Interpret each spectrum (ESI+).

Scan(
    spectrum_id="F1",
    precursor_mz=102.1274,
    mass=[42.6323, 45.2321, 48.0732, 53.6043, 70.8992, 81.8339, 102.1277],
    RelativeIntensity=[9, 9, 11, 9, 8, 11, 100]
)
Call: The ion is C6H16N+. This scan alone may not settle the call. tR 129 s. CE 50.

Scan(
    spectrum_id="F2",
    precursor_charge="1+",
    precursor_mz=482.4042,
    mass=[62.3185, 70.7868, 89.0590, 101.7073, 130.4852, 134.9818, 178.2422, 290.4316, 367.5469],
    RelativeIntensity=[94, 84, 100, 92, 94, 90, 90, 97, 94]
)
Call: Ion formula probably C25H56NO7+. This scan alone may not settle the call. Much of the strong signal is not assigned to this ion. tR 129 s. CE 50.

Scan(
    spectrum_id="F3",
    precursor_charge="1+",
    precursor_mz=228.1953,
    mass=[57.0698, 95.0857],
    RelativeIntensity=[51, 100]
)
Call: The ion is C13H26NO2+. This scan alone may not settle the call. (p = 0.97). tR 130 s. CE 50.
Assigned peaks: 95.0857 C7H11+ | 57.0698 C4H9+

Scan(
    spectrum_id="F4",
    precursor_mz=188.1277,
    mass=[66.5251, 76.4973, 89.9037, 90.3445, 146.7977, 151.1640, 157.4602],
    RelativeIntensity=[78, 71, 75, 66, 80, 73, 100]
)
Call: Ion formula probably C9H18NO3+. This scan alone may not settle the call. Much of the strong signal is not assigned to this ion. tR 130 s. CE 50.

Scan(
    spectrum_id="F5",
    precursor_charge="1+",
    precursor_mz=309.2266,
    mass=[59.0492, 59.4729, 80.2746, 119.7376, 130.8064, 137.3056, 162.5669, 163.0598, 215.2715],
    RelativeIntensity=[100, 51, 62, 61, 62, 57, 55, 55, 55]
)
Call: Ion formula probably C15H33O6+. Much of the strong signal is not assigned to this ion. tR 130 s. CE 50.

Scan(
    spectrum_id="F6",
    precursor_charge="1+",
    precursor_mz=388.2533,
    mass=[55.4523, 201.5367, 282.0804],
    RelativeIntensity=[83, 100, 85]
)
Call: Ion formula probably C16H38NO9+. This scan alone may not settle the call. Much of the strong signal is not assigned to this ion. tR 130 s. CE 50.

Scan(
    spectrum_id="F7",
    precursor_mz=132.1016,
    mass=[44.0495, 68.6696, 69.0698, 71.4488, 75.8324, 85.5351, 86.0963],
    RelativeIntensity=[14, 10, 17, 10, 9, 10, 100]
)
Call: [M+H]+ of C6H13NO2; probably Leucine, CC(C)CC(N)C(=O)O or a near isomer. Class: Carboxylic acids and derivatives. (p = 0.82). tR 131 s. CE 50.
Assigned peaks: 86.0963 C5H12N+ | 69.0698 C5H9+ | 44.0495 C2H6N+
Chance of each structure for C6H13NO2 [M+H]+: Leucine, CC(C)CC(N)C(=O)O: 0.82 | other: 0.18

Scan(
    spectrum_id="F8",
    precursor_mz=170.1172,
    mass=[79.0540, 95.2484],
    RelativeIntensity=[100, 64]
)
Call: The ion is C9H16NO2+. This scan alone may not settle the call. (p = 0.95). tR 131 s. CE 50.
Assigned peaks: 79.0540 C6H7+

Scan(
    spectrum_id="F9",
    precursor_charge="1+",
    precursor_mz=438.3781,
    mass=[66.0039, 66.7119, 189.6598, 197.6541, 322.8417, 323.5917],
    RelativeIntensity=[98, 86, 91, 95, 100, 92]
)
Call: Ion formula probably C23H52NO6+. This scan alone may not settle the call. Much of the strong signal is not assigned to this ion. tR 131 s. CE 50.

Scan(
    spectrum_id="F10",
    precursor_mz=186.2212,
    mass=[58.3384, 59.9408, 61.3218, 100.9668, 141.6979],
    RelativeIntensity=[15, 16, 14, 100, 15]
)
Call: Ion formula probably C12H28N+. Much of the strong signal is not assigned to this ion. The spectrum may be mixed. tR 131 s. CE 50.

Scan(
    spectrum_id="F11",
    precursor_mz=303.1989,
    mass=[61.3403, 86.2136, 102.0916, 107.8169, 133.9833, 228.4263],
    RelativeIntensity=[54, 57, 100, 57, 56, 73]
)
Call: The ion is C15H28NO5+. What was isolated is the M+1 isotope of that ion. tR 131 s. CE 50.

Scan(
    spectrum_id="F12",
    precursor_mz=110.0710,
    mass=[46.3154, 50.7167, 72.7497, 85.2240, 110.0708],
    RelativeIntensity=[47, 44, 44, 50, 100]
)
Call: The ion is C5H8N3+. This scan alone may not settle the call. Much of the strong signal is not assigned to this ion. tR 131 s. CE 50.

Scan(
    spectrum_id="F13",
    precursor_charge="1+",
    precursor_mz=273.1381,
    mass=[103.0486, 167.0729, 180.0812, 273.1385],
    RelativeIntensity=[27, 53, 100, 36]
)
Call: Ion formula probably C19H17N2+. (p = 0.64). tR 132 s. CE 50.
Assigned peaks: 273.1385 C19H17N2+ precursor | 180.0812 C13H10N+ | 167.0729 C12H9N+•

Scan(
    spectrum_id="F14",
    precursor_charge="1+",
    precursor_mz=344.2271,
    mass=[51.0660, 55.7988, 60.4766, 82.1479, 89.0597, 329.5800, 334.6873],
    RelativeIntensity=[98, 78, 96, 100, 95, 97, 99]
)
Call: Ion formula probably C14H34NO8+. Much of the strong signal is not assigned to this ion. tR 132 s. CE 50.

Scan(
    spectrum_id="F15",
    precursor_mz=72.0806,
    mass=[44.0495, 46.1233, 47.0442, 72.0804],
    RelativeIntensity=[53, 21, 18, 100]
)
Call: C4H10N+; most likely C4H9N as [M+H]+. No structure assigned. This scan alone may not settle the call. (p = 0.82). tR 132 s. CE 50.
Assigned peaks: 72.0804 C4H10N+ precursor | 44.0495 C2H6N+
Chance of each structure for C4H9N [M+H]+: Pyrrolidine, C1CCNC1: 0.30 | butan-1-imine, CCCC=N: 0.03 | other: 0.67

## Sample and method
MS platform: Thermo Orbitrap Exploris 240
Run type: blank
Study: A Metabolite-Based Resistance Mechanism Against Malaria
